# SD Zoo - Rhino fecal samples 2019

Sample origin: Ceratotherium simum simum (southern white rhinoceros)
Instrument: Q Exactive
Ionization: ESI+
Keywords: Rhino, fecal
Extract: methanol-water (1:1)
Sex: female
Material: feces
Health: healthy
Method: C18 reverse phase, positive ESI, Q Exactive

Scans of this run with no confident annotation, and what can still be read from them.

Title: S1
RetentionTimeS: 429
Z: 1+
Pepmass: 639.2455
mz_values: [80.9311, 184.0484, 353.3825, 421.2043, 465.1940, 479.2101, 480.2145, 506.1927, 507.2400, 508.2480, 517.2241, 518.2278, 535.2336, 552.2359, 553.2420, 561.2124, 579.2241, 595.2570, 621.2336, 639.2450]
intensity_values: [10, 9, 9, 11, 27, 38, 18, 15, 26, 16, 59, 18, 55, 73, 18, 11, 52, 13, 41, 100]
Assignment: C35H35N4O8+; most likely C35H34N4O8 as [M+H]+. No structure assigned. Class: Tetrapyrroles and derivatives. (p = 0.91).
Fragment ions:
  639.2450 C35H35N4O8+ precursor
  621.2336 C35H33N4O7+ (H2O lost)
  595.2570 C34H35N4O6+ (CO2 lost)
  579.2241 C33H31N4O6+ (C2H4O2 lost)
  561.2124 C30H31N3O8+•
  508.2480 C33H34NO4+ (C2HN3O4 lost)
  506.1927 C27H28N3O7+ (C8H7NO lost)
  479.2101 C31H29NO4+•
  421.2043 C29H27NO2+•
  184.0484 C7H8N2O4+•

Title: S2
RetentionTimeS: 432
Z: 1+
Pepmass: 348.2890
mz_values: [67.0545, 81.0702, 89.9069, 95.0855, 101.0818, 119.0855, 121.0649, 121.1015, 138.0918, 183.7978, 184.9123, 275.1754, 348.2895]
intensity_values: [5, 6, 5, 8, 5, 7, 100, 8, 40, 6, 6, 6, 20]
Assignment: Tentative composition C22H38NO2+. This scan alone may not settle the call. (p = 0.77).
Fragment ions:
  348.2895 C22H38NO2+ precursor
  138.0918 C8H12NO+
  121.1015 C9H13+
  121.0649 C8H9O+
  119.0855 C9H11+
  95.0855 C7H11+
  81.0702 C6H9+
  67.0545 C5H7+

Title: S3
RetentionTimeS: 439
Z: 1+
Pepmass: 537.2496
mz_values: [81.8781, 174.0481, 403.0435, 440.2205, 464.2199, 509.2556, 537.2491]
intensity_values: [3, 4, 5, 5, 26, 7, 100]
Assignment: Losses from the precursor: CO to 509.2556. Formula candidates: C26H42NaO8S+, score 0.31.

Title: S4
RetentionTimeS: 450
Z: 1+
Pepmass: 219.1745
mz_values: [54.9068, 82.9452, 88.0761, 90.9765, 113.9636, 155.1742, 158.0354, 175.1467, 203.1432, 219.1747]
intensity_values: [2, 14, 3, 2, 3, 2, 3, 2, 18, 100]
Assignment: Tentative composition C15H23O+.

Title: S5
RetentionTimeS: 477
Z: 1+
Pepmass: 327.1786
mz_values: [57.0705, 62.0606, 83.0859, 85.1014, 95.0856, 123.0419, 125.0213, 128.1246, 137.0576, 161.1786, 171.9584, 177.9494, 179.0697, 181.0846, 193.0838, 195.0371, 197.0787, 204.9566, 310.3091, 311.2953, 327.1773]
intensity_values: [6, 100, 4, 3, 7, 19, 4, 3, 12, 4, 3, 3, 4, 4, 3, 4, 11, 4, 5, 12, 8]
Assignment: Fragments with one fitting formula: 95.0856 C7H11+, 62.0606 C2H8NO+.
